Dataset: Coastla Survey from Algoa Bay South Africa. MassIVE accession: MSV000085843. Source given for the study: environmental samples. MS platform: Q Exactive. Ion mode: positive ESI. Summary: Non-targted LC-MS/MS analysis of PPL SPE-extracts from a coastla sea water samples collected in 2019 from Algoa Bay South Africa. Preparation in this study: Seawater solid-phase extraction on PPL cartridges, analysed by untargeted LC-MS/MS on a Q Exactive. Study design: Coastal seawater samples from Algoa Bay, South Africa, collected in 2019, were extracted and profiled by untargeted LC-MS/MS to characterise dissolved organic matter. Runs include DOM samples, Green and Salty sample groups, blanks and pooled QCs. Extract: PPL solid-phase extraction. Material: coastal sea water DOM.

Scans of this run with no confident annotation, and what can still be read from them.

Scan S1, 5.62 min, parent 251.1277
- main peaks (>25%): 89.060	133.086
- other peaks (<25%): 101.096 [C6H13O+ loss of C8H6O3]	145.122	191.106 [C12H15O2+ loss of C2H4O2]	195.123	205.122 [C13H17O2+ loss of CH2O2]	219.065	233.118 [C14H17O3+ loss of H2O]	251.128 [precursor]
ID: C14H19O4+; most likely C14H18O4 as [M+H]+. No structure assigned. (p = 0.82)

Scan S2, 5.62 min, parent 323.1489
- main peaks (>25%): 131.070 [C6H11O3+ loss of C11H12O3]
- other peaks (<25%): 103.076 [C5H11O2+]	117.091 [C6H13O2+]	217.122 [C14H17O2+ loss of C3H6O4]	245.117 [C15H17O3+ loss of C2H6O3]	259.133 [C16H19O3+ loss of CH2O2 + H2O]	287.128 [C17H19O4+ loss of 2 H2O]	305.139 [C17H21O5+ loss of H2O]	305.176	323.148 [precursor]
ID: C17H23O6+; most likely C17H22O6 as [M+H]+. No structure assigned. A better scan would help confirm this. (p = 0.78).
Ranked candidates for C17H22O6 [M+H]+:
  CC1CCC23C4C(=O)OC2(OC2OC(=O)C4C2(C)C3(C)C)C1O 7%
  Cochliospicin A, CCC1(C)C(=O)C2=C(C(=O)C13CC(O)C(=O)O3)C(C)C(C)OC2 4%
  other 89%

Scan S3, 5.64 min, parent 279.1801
- main peaks (>25%): 87.045 [C4H7O2+ loss of C9H20O4]	145.086 [C7H13O3+ loss of C6H14O3]
- other peaks (<25%): 173.096	201.091	201.127	219.099	219.136	233.116	261.113	261.149
ID: C13H27O6+; most likely C13H26O6 as [M+H]+. No structure assigned. (p = 0.87)

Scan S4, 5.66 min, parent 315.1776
- main peaks (>25%): 163.073 [C6H7N6+ loss of C6H16O4]
- other peaks (<25%): 177.088	207.099	209.114 [C8H13N6O+ loss of C4H10O3]	239.125 [C9H15N6O2+ loss of C3H8O2]
ID: Tentative composition C12H23N6O4+. This ion alone may not settle the call. (p = 0.80)

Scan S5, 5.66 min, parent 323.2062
- main peaks (>25%): 131.070 [C6H11O3+ loss of C9H20O4]
- other peaks (<25%): 103.076 [C5H11O2+]	203.106	217.122	245.117	259.133	277.144	287.128	287.164	305.139
ID: Tentative composition C15H31O7+. (p = 0.59)

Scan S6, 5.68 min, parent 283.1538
- main peaks (>25%): 159.117 [C12H15+ loss of C3H8O5]	177.089	187.112 [C13H15O+ loss of C2H8O4]	205.122 [C13H17O2+ loss of C2H6O3]	219.138 [C14H19O2+ loss of CH2O2 + H2O]	233.117 [C14H17O3+ loss of CH6O2]	247.132 [C15H19O3+ loss of 2 H2O]	265.098	265.144 [C15H21O4+ loss of H2O]	283.152 [precursor]
ID: C15H23O5+; most likely C15H22O5 as [M+H]+. No structure assigned. (p = 1.00).
Ranked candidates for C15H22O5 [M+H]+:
  artemisinin, CC1CCC2C(C)C(=O)OC3OC4(C)CCC1C32OO4 44%
  CCC1C(=O)OC2OC3(C)CCC4CCCC1C42OO3 15%
  CC1CCC2CC(=O)OC3(C)OC4(C)CCC1C23OO4 9%
  CC1CCC2C(C)C(=O)OC3OC4CC1C32OC4(C)O 6%
  CCC12CCC3C(C)CCC4CC(=O)OC(O1)C43OO2 6%
  other 20%

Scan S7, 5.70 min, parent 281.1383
- main peaks (>25%): 263.082	263.128 [C15H19O4+ loss of H2O]	281.139 [precursor]
- other peaks (<25%): 83.086 [C6H11+ loss of C9H10O5]	175.112 [C12H15O+ loss of C3H6O4]	203.107 [C13H15O2+ loss of C2H6O3]	217.122 [C14H17O2+ loss of CH2O2 + H2O]	221.116 [C13H17O3+ loss of C2H4O2]	235.132 [C14H19O3+ loss of CH2O2]	263.164
ID: C15H21O5+; most likely C15H20O5 as [M+H]+. No structure assigned. (p = 0.90)

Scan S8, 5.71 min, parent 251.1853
- main peaks (>25%): 89.060 [C4H9O2+ loss of C8H18O3]	133.086
- other peaks (<25%): 101.097 [C6H13O+ loss of C6H14O4]	145.122 [C8H17O2+ loss of C4H10O3]	191.106	195.123 [C8H19O5+ loss of C4H8]	205.122	233.117	233.154	251.184 [precursor]
ID: [M+H]+ of C12H26O5; best candidate, uncertain: Tetraethyleneglycol monobutyl ether, CCCCOCCOCCOCCOCCO. Likely class: Organooxygen compounds. (p = 0.66).
Ranked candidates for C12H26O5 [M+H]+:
  Tetraethyleneglycol monobutyl ether, CCCCOCCOCCOCCOCCO 66%
  other 34%

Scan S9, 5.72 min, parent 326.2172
- main peaks (>25%): 117.055 [C5H9O3+]
- other peaks (<25%): 87.081 [C5H11O+]	131.107 [C7H15O2+ loss of C7H17NO5]	161.081 [C7H13O4+ loss of C7H19NO3]	249.112	263.127	273.148	291.123	291.159	309.133
ID: Tentative composition C14H32NO7+. The call may need more than this one scan. (p = 0.56)

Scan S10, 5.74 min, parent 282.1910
- main peaks (>25%): 87.045 [C4H7O2+ loss of C8H21NO4]	89.060 [C4H9O2+ loss of C8H19NO4]	103.039 [C4H7O3+ loss of C8H21NO3]	103.076 [C5H11O2+ loss of C7H17NO4]	145.122 [C8H17O2+ loss of C4H11NO4]	147.102 [C7H15O3+ loss of C5H13NO3]	163.096 [C7H15O4+ loss of C5H13NO2]	265.165 [C12H25O6+ loss of NH3]
- other peaks (<25%): 101.096 [C6H13O+ loss of C6H15NO5]	165.112 [C7H17O4+ loss of C5H11NO2]
ID: [M+NH4]+ of C12H24O6; best candidate, uncertain: 2-[2-[2-(2-butoxyethoxy)ethoxy]ethoxy]acetic acid, CCCCOCCOCCOCCOCC(=O)O. Likely class: Carboxylic acids and derivatives. (p = 0.51).
Ranked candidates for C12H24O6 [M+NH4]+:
  2-[2-[2-(2-butoxyethoxy)ethoxy]ethoxy]acetic acid, CCCCOCCOCCOCCOCC(=O)O 51%
  other 49%

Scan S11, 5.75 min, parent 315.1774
- main peaks (>25%): 163.073 [C6H7N6+ loss of C6H16O4]
- other peaks (<25%): 177.088	207.099	209.115 [C8H13N6O+ loss of C4H10O3]	239.125 [C9H15N6O2+ loss of C3H8O2]
ID: Tentative composition C12H23N6O4+. This ion alone may not settle the call. (p = 0.74)

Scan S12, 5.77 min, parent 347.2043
- main peaks (>25%): 163.073 [C6H7N6+ loss of C7H20O5]	239.125
- other peaks (<25%): 177.088 [C7H9N6+ loss of C6H18O5]	207.099	209.115
ID: [M+H]+ of C13H26N6O5; best candidate, uncertain: COCNc1nc(N(COC)COC)nc(N(COC)COC)n1. Likely class: Triazines. (p = 0.69).
Ranked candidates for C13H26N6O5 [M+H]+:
  COCNc1nc(N(COC)COC)nc(N(COC)COC)n1 69%
  other 31%

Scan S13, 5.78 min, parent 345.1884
- main peaks (>25%): 163.073	177.088	207.099	345.191 [precursor]
- other peaks (<25%): 107.086	173.133 [C13H17+ loss of C2H13NaO7]	191.143 [C13H19O+ loss of C2H11NaO6]	239.125 [C11H20NaO4+ loss of C4H10O3]	273.167 [C12H26NaO5+ loss of C3H4O2]	327.167
ID: C15H30NaO7+; most likely C15H30O7 as [M+Na]+. No structure assigned. This ion alone may not settle the call. (p = 0.71)

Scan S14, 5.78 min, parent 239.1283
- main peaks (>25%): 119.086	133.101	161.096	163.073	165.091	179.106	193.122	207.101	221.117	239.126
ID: Precursor loses H2O to 221.117, CH2O2 to 193.122, C2H4O2 to 179.106. Low-mass fragments fit 119.086 C9H11+.

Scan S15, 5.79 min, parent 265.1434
- main peaks (>25%): 87.045 [C4H7O2+ loss of C11H14O2]	89.060	103.039 [C4H7O3+ loss of C11H14O]	173.096 [C12H13O+ loss of C3H8O3]	187.112 [C13H15O+ loss of C2H6O3]	201.127 [C14H17O+ loss of CH2O2 + H2O]	205.122 [C13H17O2+ loss of C2H4O2]	219.138 [C14H19O2+ loss of CH2O2]	247.133 [C15H19O3+ loss of H2O]	265.143 [precursor]
ID: C15H21O4+; most likely C15H20O4 as [M+H]+. No structure assigned. (p = 0.84)
